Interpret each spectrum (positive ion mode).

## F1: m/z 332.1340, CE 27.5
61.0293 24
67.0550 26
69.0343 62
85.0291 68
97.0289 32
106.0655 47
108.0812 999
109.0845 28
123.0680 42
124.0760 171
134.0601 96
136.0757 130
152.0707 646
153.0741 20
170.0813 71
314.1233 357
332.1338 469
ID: Tentatively Pyridoxine + O-Hex, Cc1ncc(COC2OC(CO)C(O)C(O)C2O)c(CO)c1O or a related isomer (C14H21NO8, [M+H]+). Class: Pyridines and derivatives.
Fragment ions: 332.1338 C14H22NO8+ precursor | 314.1233 C14H20NO7+ loss of H2O | 170.0813 C8H12NO3+ | 152.0707 C8H10NO2+ | 136.0757 C8H10NO+ | 134.0601 C8H8NO+ | 124.0760 C7H10NO+ | 108.0812 C7H10N+ | 106.0655 C7H8N+ | 85.0291 C4H5O2+ | 69.0343 C4H5O+
Ranked candidates for C14H21NO8 [M+H]+: Pyridoxine + O-Hex, Cc1ncc(COC2OC(CO)C(O)C(O)C2O)c(CO)c1O: 0.24 | Cc1ncc(COCC2OC(O)C(O)C(O)C2O)c(CO)c1O: 0.06 | Cc1ncc(COC2(CO)OC(CO)C(O)C2O)c(CO)c1O: 0.04 | none of these: 0.66

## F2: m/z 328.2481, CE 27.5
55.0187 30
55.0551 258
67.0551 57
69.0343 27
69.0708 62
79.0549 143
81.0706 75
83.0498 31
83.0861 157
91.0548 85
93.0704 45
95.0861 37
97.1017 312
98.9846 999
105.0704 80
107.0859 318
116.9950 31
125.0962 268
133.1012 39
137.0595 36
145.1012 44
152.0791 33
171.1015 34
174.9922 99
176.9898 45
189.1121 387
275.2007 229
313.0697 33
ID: The ion is C18H34NO4+.
Fragment ions: 275.2007 C18H27O2+ loss of 2 H2O + NH3 | 189.1121 C9H17O4+ | 145.1012 C11H13+ | 125.0962 C8H13O+ | 107.0859 C8H11+ | 105.0704 C8H9+ | 97.1017 C7H13+ | 93.0704 C7H9+ | 91.0548 C7H7+ | 83.0861 C6H11+ | 81.0706 C6H9+ | 79.0549 C6H7+ | 69.0708 C5H9+ | 67.0551 C5H7+ | 55.0551 C4H7+

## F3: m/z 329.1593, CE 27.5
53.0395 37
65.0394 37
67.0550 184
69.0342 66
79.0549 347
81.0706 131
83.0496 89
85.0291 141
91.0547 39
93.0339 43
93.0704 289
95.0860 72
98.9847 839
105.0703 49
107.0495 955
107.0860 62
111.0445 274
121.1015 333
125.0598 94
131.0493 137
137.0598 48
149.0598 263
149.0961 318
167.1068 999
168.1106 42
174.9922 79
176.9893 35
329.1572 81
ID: Ion C16H25O7+, likely [M+H]+ of C16H24O7; structure open.
Fragment ions: 329.1572 C16H25O7+ precursor | 167.1068 C10H15O2+ | 149.0961 C10H13O+ | 149.0598 C9H9O2+ | 137.0598 C8H9O2+ | 131.0493 C9H7O+ | 125.0598 C7H9O2+ | 121.1015 C9H13+ | 111.0445 C6H7O2+ | 107.0860 C8H11+ | 107.0495 C7H7O+ | 105.0703 C8H9+ | 95.0860 C7H11+ | 93.0704 C7H9+ | 93.0339 C6H5O+ | 85.0291 C4H5O2+ | 83.0496 C5H7O+ | 81.0706 C6H9+ | 79.0549 C6H7+ | 69.0342 C4H5O+ | 67.0550 C5H7+

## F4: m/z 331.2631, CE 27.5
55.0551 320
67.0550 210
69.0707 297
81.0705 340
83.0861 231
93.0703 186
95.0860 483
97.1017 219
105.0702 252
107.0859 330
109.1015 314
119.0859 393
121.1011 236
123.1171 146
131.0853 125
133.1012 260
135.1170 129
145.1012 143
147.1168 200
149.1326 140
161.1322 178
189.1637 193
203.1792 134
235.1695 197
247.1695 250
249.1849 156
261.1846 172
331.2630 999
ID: Tentatively the lipid FA 22:4;O (C22H36O3, [M+H-H2O]+).
Fragment ions: 331.2630 C22H35O2+ precursor | 261.1846 C17H25O2+ loss of C5H10 | 249.1849 C16H25O2+ loss of C6H10 | 247.1695 C16H23O2+ loss of C6H12 | 235.1695 C15H23O2+ loss of C7H12 | 203.1792 C15H23+ | 189.1637 C14H21+ | 161.1322 C12H17+ | 149.1326 C11H17+ | 147.1168 C11H15+ | 145.1012 C11H13+ | 135.1170 C10H15+ | 133.1012 C10H13+ | 131.0853 C10H11+ | 123.1171 C9H15+ | 121.1011 C9H13+ | 119.0859 C9H11+ | 109.1015 C8H13+ | 107.0859 C8H11+ | 105.0702 C8H9+ | 97.1017 C7H13+ | 95.0860 C7H11+ | 93.0703 C7H9+ | 83.0861 C6H11+ | 81.0705 C6H9+ | 69.0707 C5H9+ | 67.0550 C5H7+ | 55.0551 C4H7+

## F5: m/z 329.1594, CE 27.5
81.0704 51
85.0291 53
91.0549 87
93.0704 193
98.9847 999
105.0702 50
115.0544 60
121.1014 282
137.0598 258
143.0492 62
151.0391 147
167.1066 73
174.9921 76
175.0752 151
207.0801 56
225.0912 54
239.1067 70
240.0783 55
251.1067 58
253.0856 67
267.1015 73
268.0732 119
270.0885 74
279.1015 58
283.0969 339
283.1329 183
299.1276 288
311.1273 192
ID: Small ions: 121.1014 C9H13+, 115.0544 C9H7+, 93.0704 C7H9+, 81.0704 C6H9+.

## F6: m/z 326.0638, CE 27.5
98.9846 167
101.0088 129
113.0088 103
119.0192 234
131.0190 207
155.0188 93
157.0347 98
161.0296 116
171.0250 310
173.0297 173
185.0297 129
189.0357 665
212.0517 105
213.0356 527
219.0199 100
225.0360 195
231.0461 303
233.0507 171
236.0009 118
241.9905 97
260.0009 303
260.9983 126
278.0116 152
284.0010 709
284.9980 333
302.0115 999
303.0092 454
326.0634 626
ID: Unassigned.

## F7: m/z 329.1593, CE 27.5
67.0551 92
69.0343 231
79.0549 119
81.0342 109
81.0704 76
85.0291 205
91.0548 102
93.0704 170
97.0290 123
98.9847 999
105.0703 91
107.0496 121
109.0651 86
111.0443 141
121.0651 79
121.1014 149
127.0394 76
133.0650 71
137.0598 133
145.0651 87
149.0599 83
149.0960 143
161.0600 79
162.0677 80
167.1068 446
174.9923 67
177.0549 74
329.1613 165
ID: Losses from the precursor: C6H10O5 to 167.1068, C6H12O6 to 149.0960. Small ions: 149.0960 C10H13O+, 127.0394 C6H7O3+, 121.1014 C9H13+, 121.0651 C8H9O+, 111.0443 C6H7O2+, 109.0651 C7H9O+, 107.0496 C7H7O+, 105.0703 C8H9+, 97.0290 C5H5O2+, 93.0704 C7H9+, 91.0548 C7H7+, 81.0704 C6H9+, 79.0549 C6H7+.

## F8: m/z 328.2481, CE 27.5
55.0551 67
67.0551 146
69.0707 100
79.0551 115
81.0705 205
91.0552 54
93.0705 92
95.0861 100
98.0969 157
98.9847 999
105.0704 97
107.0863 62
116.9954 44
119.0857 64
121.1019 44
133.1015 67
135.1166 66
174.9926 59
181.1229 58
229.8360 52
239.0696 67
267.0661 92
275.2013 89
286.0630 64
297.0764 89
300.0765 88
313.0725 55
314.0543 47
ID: Ion C18H34NO4+, likely [M+NH4]+ of C18H30O4; structure open. Some main peaks are unassigned, so the spectrum may be mixed.

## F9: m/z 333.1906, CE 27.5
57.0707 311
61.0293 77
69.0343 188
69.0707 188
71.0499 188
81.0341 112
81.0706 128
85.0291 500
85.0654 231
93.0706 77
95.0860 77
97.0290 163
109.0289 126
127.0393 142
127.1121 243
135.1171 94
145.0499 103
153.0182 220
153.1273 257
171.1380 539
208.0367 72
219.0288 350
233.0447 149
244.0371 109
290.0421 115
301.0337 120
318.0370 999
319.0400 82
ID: The ion is C16H29O7+.
Fragment ions: 171.1380 C10H19O2+ | 153.1273 C10H17O+ | 153.0182 C7H5O4+ | 145.0499 C6H9O4+ | 135.1171 C10H15+ | 127.1121 C8H15O+ | 127.0393 C6H7O3+ | 109.0289 C6H5O2+ | 97.0290 C5H5O2+ | 95.0860 C7H11+ | 93.0706 C7H9+ | 85.0654 C5H9O+ | 85.0291 C4H5O2+ | 81.0706 C6H9+ | 81.0341 C5H5O+ | 71.0499 C4H7O+ | 69.0707 C5H9+ | 69.0343 C4H5O+ | 61.0293 C2H5O2+ | 57.0707 C4H9+

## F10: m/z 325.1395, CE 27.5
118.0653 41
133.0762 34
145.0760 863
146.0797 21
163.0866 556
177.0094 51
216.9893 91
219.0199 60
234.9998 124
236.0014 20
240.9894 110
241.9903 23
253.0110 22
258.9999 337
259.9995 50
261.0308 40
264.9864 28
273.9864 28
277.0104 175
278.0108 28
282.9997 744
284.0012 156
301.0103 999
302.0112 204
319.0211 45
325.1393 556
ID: Losses from the precursor: C6H10O5 to 163.0866, C6H12O6 to 145.0760. Small ions: 145.0760 C9H9N2+.

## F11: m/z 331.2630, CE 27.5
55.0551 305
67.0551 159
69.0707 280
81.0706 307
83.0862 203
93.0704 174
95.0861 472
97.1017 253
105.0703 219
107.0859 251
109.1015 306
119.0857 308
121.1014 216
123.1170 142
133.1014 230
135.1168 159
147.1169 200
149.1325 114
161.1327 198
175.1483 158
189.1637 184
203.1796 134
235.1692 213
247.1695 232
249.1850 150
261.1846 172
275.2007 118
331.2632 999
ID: Tentatively the lipid FA 22:4;O (C22H36O3, [M+H-H2O]+).
Fragment ions: 331.2632 C22H35O2+ precursor | 275.2007 C18H27O2+ loss of C4H8 | 261.1846 C17H25O2+ loss of C5H10 | 249.1850 C16H25O2+ loss of C6H10 | 247.1695 C16H23O2+ loss of C6H12 | 235.1692 C15H23O2+ loss of C7H12 | 203.1796 C15H23+ | 189.1637 C14H21+ | 175.1483 C13H19+ | 161.1327 C12H17+ | 149.1325 C11H17+ | 147.1169 C11H15+ | 135.1168 C10H15+ | 133.1014 C10H13+ | 123.1170 C9H15+ | 121.1014 C9H13+ | 119.0857 C9H11+ | 109.1015 C8H13+ | 107.0859 C8H11+ | 105.0703 C8H9+ | 97.1017 C7H13+ | 95.0861 C7H11+ | 93.0704 C7H9+ | 83.0862 C6H11+ | 81.0706 C6H9+ | 69.0707 C5H9+ | 67.0551 C5H7+ | 55.0551 C4H7+

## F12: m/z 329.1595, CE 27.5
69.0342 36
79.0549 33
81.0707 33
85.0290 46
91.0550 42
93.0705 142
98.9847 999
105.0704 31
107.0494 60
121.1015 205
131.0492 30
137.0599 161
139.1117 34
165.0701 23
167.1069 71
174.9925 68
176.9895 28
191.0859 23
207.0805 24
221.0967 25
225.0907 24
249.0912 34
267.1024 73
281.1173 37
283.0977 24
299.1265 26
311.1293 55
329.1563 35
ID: Tentative composition C16H25O7+. Some main peaks are unassigned, so the spectrum may be mixed.

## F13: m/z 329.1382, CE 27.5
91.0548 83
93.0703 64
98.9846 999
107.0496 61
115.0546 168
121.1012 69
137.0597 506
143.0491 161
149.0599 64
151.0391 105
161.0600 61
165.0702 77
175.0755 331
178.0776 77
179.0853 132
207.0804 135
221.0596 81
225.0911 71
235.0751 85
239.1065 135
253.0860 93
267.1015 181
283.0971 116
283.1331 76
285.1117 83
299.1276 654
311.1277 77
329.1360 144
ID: Tentative composition C19H21O5+.
Fragment ions: 329.1360 C19H21O5+ precursor | 311.1277 C19H19O4+ loss of H2O | 299.1276 C18H19O4+ loss of CH2O | 285.1117 C17H17O4+ loss of C2H4O | 283.1331 C18H19O3+ loss of CH2O2 | 283.0971 C17H15O4+ loss of C2H6O | 267.1015 C17H15O3+ loss of C2H6O2 | 253.0860 C16H13O3+ loss of C3H8O2 | 239.1065 C16H15O2+ loss of C3H6O3 | 235.0751 C16H11O2+ loss of C3H10O3 | 225.0911 C15H13O2+ | 207.0804 C15H11O+ | 179.0853 C14H11+ | 175.0755 C11H11O2+ | 165.0702 C13H9+ | 161.0600 C10H9O2+ | 151.0391 C8H7O3+ | 149.0599 C9H9O2+ | 143.0491 C10H7O+ | 137.0597 C8H9O2+ | 121.1012 C9H13+ | 115.0546 C9H7+ | 107.0496 C7H7O+ | 93.0703 C7H9+ | 91.0548 C7H7+

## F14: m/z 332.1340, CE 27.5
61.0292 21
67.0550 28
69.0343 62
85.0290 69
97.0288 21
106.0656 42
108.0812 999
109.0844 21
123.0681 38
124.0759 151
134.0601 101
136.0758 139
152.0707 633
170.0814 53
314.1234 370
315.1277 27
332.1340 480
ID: Tentatively Pyridoxine + O-Hex, Cc1ncc(COC2OC(CO)C(O)C(O)C2O)c(CO)c1O or a related isomer (C14H21NO8, [M+H]+). Class: Pyridines and derivatives.
Fragment ions: 332.1340 C14H22NO8+ precursor | 314.1234 C14H20NO7+ loss of H2O | 170.0814 C8H12NO3+ | 152.0707 C8H10NO2+ | 136.0758 C8H10NO+ | 134.0601 C8H8NO+ | 124.0759 C7H10NO+ | 108.0812 C7H10N+ | 106.0656 C7H8N+ | 85.0290 C4H5O2+ | 69.0343 C4H5O+
Ranked candidates for C14H21NO8 [M+H]+: Pyridoxine + O-Hex, Cc1ncc(COC2OC(CO)C(O)C(O)C2O)c(CO)c1O: 0.24 | Cc1ncc(COCC2OC(O)C(O)C(O)C2O)c(CO)c1O: 0.06 | Cc1ncc(COC2(CO)OC(CO)C(O)C2O)c(CO)c1O: 0.04 | none of these: 0.66

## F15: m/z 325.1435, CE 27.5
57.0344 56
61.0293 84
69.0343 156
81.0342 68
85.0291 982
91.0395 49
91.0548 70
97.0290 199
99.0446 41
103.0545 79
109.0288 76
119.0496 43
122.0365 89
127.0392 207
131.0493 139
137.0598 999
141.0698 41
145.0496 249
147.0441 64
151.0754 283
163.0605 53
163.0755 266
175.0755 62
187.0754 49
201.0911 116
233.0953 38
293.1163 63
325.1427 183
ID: Small ions: 163.0605 C6H11O5+, 145.0496 C6H9O4+, 127.0392 C6H7O3+, 109.0288 C6H5O2+, 103.0545 C8H7+, 97.0290 C5H5O2+, 91.0548 C7H7+.

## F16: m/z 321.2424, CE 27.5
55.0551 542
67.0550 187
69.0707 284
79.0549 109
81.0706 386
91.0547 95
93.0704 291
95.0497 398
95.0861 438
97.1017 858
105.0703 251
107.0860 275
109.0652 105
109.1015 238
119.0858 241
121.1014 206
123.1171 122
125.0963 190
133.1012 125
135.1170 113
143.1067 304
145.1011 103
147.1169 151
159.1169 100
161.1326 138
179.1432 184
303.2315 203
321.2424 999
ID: Tentative composition C20H33O3+.
Fragment ions: 321.2424 C20H33O3+ precursor | 303.2315 C20H31O2+ loss of H2O | 179.1432 C12H19O+ | 161.1326 C12H17+ | 159.1169 C12H15+ | 147.1169 C11H15+ | 145.1011 C11H13+ | 143.1067 C8H15O2+ | 135.1170 C10H15+ | 133.1012 C10H13+ | 125.0963 C8H13O+ | 123.1171 C9H15+ | 121.1014 C9H13+ | 119.0858 C9H11+ | 109.1015 C8H13+ | 109.0652 C7H9O+ | 107.0860 C8H11+ | 105.0703 C8H9+ | 97.1017 C7H13+ | 95.0861 C7H11+ | 95.0497 C6H7O+ | 93.0704 C7H9+ | 91.0547 C7H7+ | 81.0706 C6H9+ | 79.0549 C6H7+ | 69.0707 C5H9+ | 67.0550 C5H7+ | 55.0551 C4H7+

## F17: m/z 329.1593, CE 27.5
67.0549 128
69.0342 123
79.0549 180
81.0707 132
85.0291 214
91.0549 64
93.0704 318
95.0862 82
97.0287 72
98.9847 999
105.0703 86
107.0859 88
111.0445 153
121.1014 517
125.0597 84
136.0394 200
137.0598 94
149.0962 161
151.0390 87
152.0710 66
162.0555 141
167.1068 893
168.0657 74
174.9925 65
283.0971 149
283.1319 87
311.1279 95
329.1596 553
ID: Tentative composition C16H25O7+.
Fragment ions: 329.1596 C16H25O7+ precursor | 167.1068 C10H15O2+ | 151.0390 C8H7O3+ | 149.0962 C10H13O+ | 137.0598 C8H9O2+ | 125.0597 C7H9O2+ | 121.1014 C9H13+ | 111.0445 C6H7O2+ | 107.0859 C8H11+ | 105.0703 C8H9+ | 97.0287 C5H5O2+ | 95.0862 C7H11+ | 93.0704 C7H9+ | 91.0549 C7H7+ | 85.0291 C4H5O2+ | 81.0707 C6H9+ | 79.0549 C6H7+ | 69.0342 C4H5O+ | 67.0549 C5H7+

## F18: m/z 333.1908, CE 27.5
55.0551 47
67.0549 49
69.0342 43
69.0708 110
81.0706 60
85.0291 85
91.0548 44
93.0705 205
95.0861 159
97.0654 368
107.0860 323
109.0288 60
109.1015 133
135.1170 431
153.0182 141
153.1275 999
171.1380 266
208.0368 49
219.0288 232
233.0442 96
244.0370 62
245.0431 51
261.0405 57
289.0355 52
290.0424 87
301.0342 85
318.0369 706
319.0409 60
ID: Losses from the precursor: C6H10O5 to 171.1380, C6H12O6 to 153.1275. Small ions: 171.1380 C10H19O2+, 153.1275 C10H17O+, 135.1170 C10H15+, 109.1015 C8H13+, 109.0288 C6H5O2+, 107.0860 C8H11+, 97.0654 C6H9O+, 95.0861 C7H11+, 93.0705 C7H9+.

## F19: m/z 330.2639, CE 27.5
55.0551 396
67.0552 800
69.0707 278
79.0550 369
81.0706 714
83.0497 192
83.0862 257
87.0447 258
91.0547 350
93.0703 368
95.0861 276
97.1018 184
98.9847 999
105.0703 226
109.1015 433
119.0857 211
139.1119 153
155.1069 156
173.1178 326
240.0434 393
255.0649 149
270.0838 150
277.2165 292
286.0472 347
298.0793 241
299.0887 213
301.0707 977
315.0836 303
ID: Tentative composition C18H36NO4+.
Fragment ions: 277.2165 C18H29O2+ loss of 2 H2O + NH3 | 173.1178 C9H17O3+ | 155.1069 C9H15O2+ | 139.1119 C9H15O+ | 119.0857 C9H11+ | 109.1015 C8H13+ | 105.0703 C8H9+ | 97.1018 C7H13+ | 95.0861 C7H11+ | 93.0703 C7H9+ | 91.0547 C7H7+ | 87.0447 C4H7O2+ | 83.0862 C6H11+ | 83.0497 C5H7O+ | 81.0706 C6H9+ | 79.0550 C6H7+ | 69.0707 C5H9+ | 67.0552 C5H7+ | 55.0551 C4H7+

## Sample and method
Organism listed for the study: Schisandra chinensis
MS platform: Q Exactive
Project: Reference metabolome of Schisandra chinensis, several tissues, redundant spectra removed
